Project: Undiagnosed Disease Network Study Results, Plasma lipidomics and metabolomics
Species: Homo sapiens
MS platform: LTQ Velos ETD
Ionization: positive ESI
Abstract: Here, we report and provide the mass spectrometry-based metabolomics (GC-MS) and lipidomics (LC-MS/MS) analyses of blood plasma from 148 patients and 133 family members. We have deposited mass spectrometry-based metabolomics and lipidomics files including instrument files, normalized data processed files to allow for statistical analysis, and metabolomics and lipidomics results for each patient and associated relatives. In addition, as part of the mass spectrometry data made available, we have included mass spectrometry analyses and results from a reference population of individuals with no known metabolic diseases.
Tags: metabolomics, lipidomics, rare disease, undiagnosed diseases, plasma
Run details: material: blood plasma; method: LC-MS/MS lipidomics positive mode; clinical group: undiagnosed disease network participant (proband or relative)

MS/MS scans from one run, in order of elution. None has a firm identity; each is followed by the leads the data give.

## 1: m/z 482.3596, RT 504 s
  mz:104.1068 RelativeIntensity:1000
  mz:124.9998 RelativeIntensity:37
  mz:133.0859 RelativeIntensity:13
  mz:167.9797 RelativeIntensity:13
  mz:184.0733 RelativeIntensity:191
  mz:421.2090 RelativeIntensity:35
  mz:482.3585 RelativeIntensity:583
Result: Likely the lipid LPC O-16:0 (C24H52NO6P, [M+H]+). Confidence 0.83.
Peak formulas, by exact mass: 104.1068 C5H14NO+; 184.0733 C5H15NO4P+; 482.3585 C24H53NO6P+ precursor

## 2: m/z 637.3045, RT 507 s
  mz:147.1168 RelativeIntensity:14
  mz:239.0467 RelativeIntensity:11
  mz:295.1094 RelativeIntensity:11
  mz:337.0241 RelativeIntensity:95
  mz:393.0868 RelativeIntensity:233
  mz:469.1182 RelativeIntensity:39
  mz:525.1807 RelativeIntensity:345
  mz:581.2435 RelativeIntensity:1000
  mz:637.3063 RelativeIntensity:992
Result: Neutral losses: C4H8 to 581.2435. Candidate ion formulas, none certain: C29H49O15+, score 0.86. Top candidate: [M+H]+ of C29H48O15. Under C29H49O15+: peaks explained: 581.2435 C25H41O15+, 525.1807 C21H33O15+, 393.0868 C11H21O15+, 337.0241 C7H13O15+.

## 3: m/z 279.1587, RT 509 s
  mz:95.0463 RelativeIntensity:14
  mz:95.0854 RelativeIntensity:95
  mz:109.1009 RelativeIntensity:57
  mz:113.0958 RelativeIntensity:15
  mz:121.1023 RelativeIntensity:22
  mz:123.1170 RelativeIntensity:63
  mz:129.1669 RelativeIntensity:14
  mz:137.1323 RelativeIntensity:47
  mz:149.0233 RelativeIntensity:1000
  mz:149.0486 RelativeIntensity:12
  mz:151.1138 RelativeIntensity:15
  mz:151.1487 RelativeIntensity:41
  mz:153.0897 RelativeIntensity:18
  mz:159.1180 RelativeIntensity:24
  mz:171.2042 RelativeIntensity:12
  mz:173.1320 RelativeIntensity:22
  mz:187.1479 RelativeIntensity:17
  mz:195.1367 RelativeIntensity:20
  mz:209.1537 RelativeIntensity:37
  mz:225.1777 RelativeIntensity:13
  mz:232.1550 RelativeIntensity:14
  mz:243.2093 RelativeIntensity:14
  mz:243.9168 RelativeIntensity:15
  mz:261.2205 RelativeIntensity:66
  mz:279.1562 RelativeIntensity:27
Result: Likely formula C16H22O4 ([M+H]+, ion C16H23O4+). Confidence 0.96.
Candidates for C16H22O4 [M+H]+, with the chance of each: Dibutyl phthalate, CCCCOC(=O)c1ccccc1C(=O)OCCCC 0.30; Diisobutyl phthalate, CC(C)COC(=O)c1ccccc1C(=O)OCC(C)C 0.07; MEHP, CCCCC(CC)COC(=O)c1ccccc1C(=O)O 0.05; other 0.58
Peak formulas, by exact mass: 95.0854 C7H11+ loss of C9H12O4; 109.1009 C8H13+ loss of C8H10O4; 123.1170 C9H15+ loss of C7H8O4; 137.1323 C10H17+ loss of C6H6O4; 149.0233 C8H5O3+ loss of C8H18O; 151.1487 C11H19+ loss of C5H4O4; 279.1562 C16H23O4+ precursor

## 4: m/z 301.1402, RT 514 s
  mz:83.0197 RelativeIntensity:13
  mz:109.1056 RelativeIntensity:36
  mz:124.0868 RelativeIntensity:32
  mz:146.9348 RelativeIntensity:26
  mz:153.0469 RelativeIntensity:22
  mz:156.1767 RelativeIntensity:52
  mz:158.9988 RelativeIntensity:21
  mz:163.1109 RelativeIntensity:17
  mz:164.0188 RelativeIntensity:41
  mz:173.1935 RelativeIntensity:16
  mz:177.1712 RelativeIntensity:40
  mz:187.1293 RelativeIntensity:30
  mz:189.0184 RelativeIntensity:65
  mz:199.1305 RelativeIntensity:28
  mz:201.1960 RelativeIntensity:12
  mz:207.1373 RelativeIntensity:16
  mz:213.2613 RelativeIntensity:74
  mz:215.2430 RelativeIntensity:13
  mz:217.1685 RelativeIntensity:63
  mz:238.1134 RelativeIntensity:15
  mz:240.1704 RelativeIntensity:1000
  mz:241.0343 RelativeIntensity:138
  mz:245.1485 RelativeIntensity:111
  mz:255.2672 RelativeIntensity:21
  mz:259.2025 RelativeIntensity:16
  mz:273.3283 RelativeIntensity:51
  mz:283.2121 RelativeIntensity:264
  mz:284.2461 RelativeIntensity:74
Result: Best ion formula, uncertain: C16H22NaO4+.

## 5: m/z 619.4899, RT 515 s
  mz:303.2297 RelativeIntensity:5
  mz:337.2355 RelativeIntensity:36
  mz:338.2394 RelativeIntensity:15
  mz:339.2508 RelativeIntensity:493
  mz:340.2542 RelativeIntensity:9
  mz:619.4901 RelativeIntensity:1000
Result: Best ion formula, uncertain: C36H68NaO6+. Confidence 0.61.
Peak formulas, by exact mass: 337.2355 C18H34NaO4+; 339.2508 C18H36NaO4+; 619.4901 C36H68NaO6+ precursor

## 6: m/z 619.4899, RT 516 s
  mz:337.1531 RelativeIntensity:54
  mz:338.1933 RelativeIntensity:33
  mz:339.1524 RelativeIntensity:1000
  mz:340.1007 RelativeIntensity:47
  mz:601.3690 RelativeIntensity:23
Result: Best ion formula, uncertain: C36H68NaO6+. This scan alone may not settle the call. Some main peaks are unassigned, so the spectrum may be mixed.

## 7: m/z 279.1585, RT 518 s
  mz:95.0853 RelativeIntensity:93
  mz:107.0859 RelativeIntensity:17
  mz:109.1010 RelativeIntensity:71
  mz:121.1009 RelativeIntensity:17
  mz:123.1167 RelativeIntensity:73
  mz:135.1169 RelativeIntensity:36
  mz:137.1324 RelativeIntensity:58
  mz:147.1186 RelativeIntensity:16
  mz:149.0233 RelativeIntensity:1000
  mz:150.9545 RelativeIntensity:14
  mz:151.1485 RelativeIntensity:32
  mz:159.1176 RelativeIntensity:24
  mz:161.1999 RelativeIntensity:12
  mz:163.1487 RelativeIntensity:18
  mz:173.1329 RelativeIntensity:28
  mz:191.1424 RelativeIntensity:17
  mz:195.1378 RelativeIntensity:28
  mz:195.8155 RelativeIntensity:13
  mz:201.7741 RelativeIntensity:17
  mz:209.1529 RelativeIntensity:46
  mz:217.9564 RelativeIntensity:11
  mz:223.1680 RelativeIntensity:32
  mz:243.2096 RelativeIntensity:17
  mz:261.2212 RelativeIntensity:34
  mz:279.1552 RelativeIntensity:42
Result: Likely formula C16H22O4 ([M+H]+, ion C16H23O4+). Confidence 0.95.
Candidates for C16H22O4 [M+H]+, with the chance of each: Dibutyl phthalate, CCCCOC(=O)c1ccccc1C(=O)OCCCC 0.30; Diisobutyl phthalate, CC(C)COC(=O)c1ccccc1C(=O)OCC(C)C 0.07; MEHP, CCCCC(CC)COC(=O)c1ccccc1C(=O)O 0.05; other 0.58
Peak formulas, by exact mass: 95.0853 C7H11+ loss of C9H12O4; 109.1010 C8H13+ loss of C8H10O4; 123.1167 C9H15+ loss of C7H8O4; 137.1324 C10H17+ loss of C6H6O4; 149.0233 C8H5O3+ loss of C8H18O; 209.1529 C13H21O2+ loss of C3H2O2

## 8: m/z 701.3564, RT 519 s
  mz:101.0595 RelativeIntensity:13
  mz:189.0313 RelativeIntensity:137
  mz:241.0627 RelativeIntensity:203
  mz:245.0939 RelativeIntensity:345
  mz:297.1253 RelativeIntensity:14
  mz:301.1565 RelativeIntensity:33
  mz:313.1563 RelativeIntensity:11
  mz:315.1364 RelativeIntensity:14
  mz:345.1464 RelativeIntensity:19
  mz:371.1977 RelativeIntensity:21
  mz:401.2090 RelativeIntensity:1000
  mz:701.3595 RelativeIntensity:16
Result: Best ion formula, uncertain: C35H59O10P2+. Confidence 0.75.
Peak formulas, by exact mass: 189.0313 C7H10O4P+; 241.0627 C11H14O4P+; 245.0939 C11H18O4P+; 401.2090 C20H34O6P+; 701.3595 C35H59O10P2+ precursor

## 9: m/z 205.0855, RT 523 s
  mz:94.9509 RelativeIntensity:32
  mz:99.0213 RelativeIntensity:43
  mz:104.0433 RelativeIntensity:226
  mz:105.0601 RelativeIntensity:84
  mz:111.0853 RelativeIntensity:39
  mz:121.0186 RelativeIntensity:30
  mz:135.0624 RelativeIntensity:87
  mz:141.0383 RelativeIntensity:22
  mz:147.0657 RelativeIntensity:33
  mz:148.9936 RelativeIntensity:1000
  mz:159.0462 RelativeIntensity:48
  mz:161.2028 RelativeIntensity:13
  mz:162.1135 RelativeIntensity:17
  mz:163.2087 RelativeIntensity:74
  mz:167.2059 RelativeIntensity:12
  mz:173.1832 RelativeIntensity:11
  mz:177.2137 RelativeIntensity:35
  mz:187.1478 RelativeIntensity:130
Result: Best ion formula, uncertain: C12H13O3+. This scan alone may not settle the call. Some main peaks are unassigned, so the spectrum may be mixed.

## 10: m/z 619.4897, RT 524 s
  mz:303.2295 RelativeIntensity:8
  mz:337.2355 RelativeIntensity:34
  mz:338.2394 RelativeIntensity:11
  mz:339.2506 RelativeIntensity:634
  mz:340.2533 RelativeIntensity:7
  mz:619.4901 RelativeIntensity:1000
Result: Best ion formula, uncertain: C36H68NaO6+. Confidence 0.61.
Peak formulas, by exact mass: 337.2355 C18H34NaO4+; 339.2506 C18H36NaO4+; 619.4901 C36H68NaO6+ precursor

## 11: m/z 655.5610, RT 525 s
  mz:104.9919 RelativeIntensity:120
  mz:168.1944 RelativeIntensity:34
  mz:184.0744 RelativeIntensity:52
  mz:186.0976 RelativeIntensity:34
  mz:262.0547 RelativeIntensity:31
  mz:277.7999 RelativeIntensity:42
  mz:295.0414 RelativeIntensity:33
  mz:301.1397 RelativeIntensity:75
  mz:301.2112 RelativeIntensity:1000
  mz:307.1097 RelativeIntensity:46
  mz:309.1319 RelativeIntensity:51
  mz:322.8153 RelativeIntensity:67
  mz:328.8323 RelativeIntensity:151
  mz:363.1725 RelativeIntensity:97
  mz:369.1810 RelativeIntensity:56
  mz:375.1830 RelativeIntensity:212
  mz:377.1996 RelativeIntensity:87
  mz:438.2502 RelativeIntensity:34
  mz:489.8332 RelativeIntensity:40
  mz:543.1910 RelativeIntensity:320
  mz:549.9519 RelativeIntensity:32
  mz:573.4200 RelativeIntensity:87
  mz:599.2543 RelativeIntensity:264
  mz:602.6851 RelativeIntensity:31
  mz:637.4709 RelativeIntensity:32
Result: Best ion formula, uncertain: C38H75N2O6+. This scan alone may not settle the call.

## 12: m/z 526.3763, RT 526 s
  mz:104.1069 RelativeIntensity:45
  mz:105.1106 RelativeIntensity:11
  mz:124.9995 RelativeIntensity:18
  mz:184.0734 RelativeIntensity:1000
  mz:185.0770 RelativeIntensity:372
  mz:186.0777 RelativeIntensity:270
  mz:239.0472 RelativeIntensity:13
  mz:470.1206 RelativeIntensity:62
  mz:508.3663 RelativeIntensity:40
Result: Best ion formula, uncertain: C26H55NO7P+. The selected precursor is its M+2 isotope peak. Confidence 0.84.

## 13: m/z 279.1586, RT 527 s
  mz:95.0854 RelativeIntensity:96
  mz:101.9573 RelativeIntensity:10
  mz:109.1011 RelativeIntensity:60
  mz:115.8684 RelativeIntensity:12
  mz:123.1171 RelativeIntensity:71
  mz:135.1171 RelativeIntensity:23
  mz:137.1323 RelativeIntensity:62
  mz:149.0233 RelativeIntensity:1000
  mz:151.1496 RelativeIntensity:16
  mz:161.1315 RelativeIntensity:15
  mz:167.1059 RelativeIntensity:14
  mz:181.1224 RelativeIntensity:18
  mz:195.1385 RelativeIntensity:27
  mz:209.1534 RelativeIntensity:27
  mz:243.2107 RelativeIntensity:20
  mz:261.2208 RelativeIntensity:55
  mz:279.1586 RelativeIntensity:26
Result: Likely formula C16H22O4 ([M+H]+, ion C16H23O4+). Confidence 0.99.
Candidates for C16H22O4 [M+H]+, with the chance of each: Dibutyl phthalate, CCCCOC(=O)c1ccccc1C(=O)OCCCC 0.30; Diisobutyl phthalate, CC(C)COC(=O)c1ccccc1C(=O)OCC(C)C 0.10; MEHP, CCCCC(CC)COC(=O)c1ccccc1C(=O)O 0.04; other 0.56
Peak formulas, by exact mass: 95.0854 C7H11+ loss of C9H12O4; 109.1011 C8H13+ loss of C8H10O4; 123.1171 C9H15+ loss of C7H8O4; 137.1323 C10H17+ loss of C6H6O4; 149.0233 C8H5O3+ loss of C8H18O; 279.1586 C16H23O4+ precursor

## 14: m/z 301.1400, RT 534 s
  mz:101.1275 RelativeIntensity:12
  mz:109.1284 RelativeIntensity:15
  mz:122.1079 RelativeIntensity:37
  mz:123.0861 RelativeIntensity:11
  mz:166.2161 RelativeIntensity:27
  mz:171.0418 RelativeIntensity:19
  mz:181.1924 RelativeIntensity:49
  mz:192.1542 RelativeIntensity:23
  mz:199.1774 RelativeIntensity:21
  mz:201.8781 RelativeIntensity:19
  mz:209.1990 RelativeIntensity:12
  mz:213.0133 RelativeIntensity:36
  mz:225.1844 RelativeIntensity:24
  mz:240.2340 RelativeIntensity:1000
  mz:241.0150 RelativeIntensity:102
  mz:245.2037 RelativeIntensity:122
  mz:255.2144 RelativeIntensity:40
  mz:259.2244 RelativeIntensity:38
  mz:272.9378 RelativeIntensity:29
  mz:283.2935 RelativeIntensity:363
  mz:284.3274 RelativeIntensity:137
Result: Best ion formula, uncertain: C16H22NaO4+. This scan alone may not settle the call. Some main peaks are unassigned, so the spectrum may be mixed.

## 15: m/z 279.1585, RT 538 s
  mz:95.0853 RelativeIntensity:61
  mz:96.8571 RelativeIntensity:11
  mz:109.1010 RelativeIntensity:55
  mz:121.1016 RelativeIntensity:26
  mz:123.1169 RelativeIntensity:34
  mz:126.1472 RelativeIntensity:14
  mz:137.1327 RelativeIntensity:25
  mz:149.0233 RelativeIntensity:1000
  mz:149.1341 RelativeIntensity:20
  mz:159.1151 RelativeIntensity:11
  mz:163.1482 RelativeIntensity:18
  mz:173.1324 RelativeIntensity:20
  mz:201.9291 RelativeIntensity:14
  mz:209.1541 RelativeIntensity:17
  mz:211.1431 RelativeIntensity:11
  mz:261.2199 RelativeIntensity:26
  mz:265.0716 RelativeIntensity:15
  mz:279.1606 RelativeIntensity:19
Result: Tentatively Dibutyl phthalate, CCCCOC(=O)c1ccccc1C(=O)OCCCC or a related isomer (C16H22O4, [M+H]+). Confidence 0.51.
Candidates for C16H22O4 [M+H]+, with the chance of each: Dibutyl phthalate, CCCCOC(=O)c1ccccc1C(=O)OCCCC 0.51; Diisobutyl phthalate, CC(C)COC(=O)c1ccccc1C(=O)OCC(C)C 0.07; MEHP, CCCCC(CC)COC(=O)c1ccccc1C(=O)O 0.05; other 0.37
Peak formulas, by exact mass: 95.0853 C7H11+ loss of C9H12O4; 109.1010 C8H13+ loss of C8H10O4; 149.0233 C8H5O3+ loss of C8H18O; 279.1606 C16H23O4+ precursor

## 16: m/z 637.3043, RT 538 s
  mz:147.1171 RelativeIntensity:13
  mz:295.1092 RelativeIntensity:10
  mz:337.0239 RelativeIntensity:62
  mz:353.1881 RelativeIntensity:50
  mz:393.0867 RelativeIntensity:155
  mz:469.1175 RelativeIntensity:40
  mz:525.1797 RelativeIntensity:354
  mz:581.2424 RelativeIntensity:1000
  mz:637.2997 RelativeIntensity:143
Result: Neutral losses: C4H8 to 581.2424. Candidate ion formulas, none certain: C33H51O8P2+, score 0.27.

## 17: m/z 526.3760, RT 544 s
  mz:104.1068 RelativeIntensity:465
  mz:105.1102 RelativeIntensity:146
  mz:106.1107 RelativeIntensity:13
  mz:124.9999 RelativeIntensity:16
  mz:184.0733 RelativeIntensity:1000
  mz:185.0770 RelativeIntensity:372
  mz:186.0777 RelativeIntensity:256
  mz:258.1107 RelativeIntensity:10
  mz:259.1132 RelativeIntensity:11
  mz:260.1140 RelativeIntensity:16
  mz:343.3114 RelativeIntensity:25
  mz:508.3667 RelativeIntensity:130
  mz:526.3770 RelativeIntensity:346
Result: Ion formula C26H55NO7P+; adduct and structure open. The selected precursor is its M+2 isotope peak. Confidence 0.96.

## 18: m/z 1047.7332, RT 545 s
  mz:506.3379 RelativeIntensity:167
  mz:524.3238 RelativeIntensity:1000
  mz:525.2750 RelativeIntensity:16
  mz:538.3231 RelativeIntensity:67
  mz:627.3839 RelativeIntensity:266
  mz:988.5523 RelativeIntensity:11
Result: Ion formula C52H109N2O14P2+; adduct and structure open. This scan alone may not settle the call. Some main peaks are unassigned, so the spectrum may be mixed.

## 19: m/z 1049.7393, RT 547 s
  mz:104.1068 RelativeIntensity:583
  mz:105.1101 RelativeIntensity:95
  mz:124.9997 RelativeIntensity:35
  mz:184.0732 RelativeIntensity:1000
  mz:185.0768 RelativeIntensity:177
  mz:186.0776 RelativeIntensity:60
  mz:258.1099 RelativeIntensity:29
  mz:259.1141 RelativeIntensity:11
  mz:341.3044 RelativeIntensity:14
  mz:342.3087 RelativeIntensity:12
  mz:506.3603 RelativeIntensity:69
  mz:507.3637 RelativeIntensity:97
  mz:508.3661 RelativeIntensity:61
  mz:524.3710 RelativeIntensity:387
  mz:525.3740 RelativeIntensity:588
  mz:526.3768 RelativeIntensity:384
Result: Best ion formula, uncertain: C52H109N2O14P2+. The selected precursor is its M+2 isotope peak. Confidence 0.70.
